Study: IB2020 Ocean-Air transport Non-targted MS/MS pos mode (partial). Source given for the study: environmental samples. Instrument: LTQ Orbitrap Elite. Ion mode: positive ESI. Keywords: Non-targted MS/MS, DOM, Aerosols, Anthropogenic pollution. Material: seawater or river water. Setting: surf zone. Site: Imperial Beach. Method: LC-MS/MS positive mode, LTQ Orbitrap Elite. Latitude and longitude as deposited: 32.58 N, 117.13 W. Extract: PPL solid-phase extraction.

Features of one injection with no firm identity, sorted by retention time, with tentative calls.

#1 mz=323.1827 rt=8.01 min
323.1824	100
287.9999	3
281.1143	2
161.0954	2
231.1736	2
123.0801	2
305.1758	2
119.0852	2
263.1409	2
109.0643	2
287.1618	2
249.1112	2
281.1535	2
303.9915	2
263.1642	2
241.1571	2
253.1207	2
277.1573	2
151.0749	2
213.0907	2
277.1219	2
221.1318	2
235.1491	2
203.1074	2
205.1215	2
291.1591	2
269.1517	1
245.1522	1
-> Best ion formula, uncertain: C16H28NaO5+. Another ion of the same compound would help confirm this.

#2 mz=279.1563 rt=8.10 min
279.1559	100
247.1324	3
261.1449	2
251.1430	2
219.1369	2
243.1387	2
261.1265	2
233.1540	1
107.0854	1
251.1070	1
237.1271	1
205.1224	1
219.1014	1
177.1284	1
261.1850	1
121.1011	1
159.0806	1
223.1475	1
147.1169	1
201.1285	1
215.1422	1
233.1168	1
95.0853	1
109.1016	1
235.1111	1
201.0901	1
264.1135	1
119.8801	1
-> Best ion formula, uncertain: C14H24NaO4+.

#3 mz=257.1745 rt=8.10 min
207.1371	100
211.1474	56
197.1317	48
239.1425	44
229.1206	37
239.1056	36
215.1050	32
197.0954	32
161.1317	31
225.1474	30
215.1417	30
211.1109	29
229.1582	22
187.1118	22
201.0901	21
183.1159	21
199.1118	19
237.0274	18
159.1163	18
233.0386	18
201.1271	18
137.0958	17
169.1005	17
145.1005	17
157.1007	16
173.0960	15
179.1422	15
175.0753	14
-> Tentatively the lipid FA 13:2;O2 methyl ester (C14H24O4, [M+H]+).

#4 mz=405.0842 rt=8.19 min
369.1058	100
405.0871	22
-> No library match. Formula candidates: C19H18ClN2O6+, score 0.14. Mass differences fit HCl to 369.1058.

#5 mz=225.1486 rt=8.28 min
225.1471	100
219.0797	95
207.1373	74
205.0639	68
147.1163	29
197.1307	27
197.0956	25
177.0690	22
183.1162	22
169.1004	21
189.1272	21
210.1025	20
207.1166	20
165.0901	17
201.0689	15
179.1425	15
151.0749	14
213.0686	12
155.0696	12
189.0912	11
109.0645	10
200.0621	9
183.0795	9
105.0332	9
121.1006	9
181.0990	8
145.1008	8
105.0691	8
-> Best ion formula, uncertain: C13H21O3+. Possibly formed in the source.

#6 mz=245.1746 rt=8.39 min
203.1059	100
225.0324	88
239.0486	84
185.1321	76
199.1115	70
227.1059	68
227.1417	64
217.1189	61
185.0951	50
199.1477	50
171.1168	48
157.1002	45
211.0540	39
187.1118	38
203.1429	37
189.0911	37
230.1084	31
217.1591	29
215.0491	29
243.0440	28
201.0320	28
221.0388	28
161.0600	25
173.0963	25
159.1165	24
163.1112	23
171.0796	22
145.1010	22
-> Best ion formula, uncertain: C13H25O4+. Another ion of the same compound would help confirm this.

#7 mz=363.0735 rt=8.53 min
327.0956	100	C14H21ClNaO5+ loss of HCl
363.0737	21	C14H22Cl2NaO5+ (precursor)
305.1138	9	C14H22ClO5+ loss of ClNa
149.0173	5
221.0797	2
115.0381	2
-> Best ion formula, uncertain: C14H22Cl2NaO5+.

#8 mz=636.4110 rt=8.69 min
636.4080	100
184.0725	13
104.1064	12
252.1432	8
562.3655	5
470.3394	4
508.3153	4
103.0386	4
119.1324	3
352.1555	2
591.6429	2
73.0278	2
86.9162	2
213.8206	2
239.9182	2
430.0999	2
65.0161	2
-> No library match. Formula candidates: C35H58NO9+, score 0.30. Fragments with one fitting formula: 104.1064 C5H14NO+, 103.0386 C4H7O3+, 73.0278 C3H5O2+.

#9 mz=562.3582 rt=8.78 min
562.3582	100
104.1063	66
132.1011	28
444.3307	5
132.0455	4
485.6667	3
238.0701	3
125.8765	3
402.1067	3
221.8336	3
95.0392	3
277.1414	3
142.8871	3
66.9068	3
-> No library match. Formula candidates: C28H52NO10+, score 0.69. Assuming C28H52NO10+: fragment formulas: 444.3307 C24H46NO6+, 277.1414 C16H21O4+, 238.0701 C11H12NO5+.

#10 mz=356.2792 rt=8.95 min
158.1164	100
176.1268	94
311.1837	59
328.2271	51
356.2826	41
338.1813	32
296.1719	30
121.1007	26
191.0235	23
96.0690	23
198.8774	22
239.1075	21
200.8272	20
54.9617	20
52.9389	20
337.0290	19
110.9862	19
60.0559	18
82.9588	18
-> Best ion formula, uncertain: C20H38NO4+.

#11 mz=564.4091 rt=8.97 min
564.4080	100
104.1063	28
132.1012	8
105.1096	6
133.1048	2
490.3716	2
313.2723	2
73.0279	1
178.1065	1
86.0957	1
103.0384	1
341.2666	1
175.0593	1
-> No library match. Formula candidates: C29H58NO9+, score 0.35. Fragments with one fitting formula: 132.1012 C6H14NO2+, 104.1063 C5H14NO+.

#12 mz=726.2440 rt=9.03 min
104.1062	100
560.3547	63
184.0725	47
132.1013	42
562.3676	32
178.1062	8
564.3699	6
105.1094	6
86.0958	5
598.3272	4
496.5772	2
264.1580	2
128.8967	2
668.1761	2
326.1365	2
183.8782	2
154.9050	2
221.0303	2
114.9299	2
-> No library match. Formula: undetermined. Fragments with one fitting formula: 132.1013 C6H14NO2+, 104.1062 C5H14NO+.

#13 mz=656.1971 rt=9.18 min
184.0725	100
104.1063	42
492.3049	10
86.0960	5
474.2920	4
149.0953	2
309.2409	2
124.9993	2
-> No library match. Formula: undetermined. Fragments with one fitting formula: 104.1063 C5H14NO+, 86.0960 C5H12N+.

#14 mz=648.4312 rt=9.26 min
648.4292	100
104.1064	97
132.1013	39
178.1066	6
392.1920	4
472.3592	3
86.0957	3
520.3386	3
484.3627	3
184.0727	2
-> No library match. Formula: undetermined. Fragments with one fitting formula: 132.1013 C6H14NO2+, 104.1064 C5H14NO+.

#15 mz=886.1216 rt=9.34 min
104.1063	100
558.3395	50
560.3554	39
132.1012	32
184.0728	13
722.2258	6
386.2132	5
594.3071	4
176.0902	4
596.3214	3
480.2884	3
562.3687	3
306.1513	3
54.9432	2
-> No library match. Formula: undetermined. Fragments with one fitting formula: 132.1012 C6H14NO2+, 104.1063 C5H14NO+.

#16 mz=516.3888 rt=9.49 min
516.3867	100	C28H54NO7+ (precursor)
104.1063	37	C5H14NO+
132.1011	12	C6H14NO2+
444.2415	3
86.0964	1
454.3516	1
189.2004	1
300.2411	1
223.0701	1
398.2426	1
511.2050	1
168.1123	1
176.0611	1
81.0705	1
-> Tentatively LDGCC 18:1, CCCCCCCCC=CCCCCCCCC(=O)OCC(O)COC(OCC[N+](C)(C)C)C(=O)[O-] or a related isomer (C28H53NO7, [M+H]+).
Possible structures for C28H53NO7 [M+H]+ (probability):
  LDGCC 18:1, CCCCCCCCC=CCCCCCCCC(=O)OCC(O)COC(OCC[N+](C)(C)C)C(=O)[O-] 62%
  not listed 38%

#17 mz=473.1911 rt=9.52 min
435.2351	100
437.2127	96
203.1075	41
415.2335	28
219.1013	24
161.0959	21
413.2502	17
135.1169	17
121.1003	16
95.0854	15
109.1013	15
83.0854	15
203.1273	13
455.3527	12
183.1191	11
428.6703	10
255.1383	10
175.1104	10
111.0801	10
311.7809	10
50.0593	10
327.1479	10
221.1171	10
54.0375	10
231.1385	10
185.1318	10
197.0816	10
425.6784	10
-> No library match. Formula: undetermined. Mass differences fit HCl to 437.2127. Fragments with one fitting formula: 121.1003 C9H13+, 111.0801 C7H11O+, 95.0854 C7H11+, 83.0854 C6H11+.

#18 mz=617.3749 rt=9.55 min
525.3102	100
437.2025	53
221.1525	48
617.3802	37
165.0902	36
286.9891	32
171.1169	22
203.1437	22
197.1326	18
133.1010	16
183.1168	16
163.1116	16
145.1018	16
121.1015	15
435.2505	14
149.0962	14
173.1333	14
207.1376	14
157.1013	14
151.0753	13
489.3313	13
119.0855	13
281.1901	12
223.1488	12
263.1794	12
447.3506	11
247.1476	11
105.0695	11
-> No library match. Formula: undetermined. Fragments with one fitting formula: 165.0902 C10H13O2+, 133.1010 C10H13+, 105.0695 C8H9+.

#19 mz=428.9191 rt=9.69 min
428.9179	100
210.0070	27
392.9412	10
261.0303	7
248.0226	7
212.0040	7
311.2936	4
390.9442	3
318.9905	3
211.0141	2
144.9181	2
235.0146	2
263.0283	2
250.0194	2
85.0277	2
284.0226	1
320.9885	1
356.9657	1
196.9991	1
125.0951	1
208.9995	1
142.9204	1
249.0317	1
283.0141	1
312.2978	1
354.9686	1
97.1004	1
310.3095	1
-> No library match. Formula: undetermined. Mass differences fit HCl to 392.9412. Fragments with one fitting formula: 85.0277 C4H5O2+.
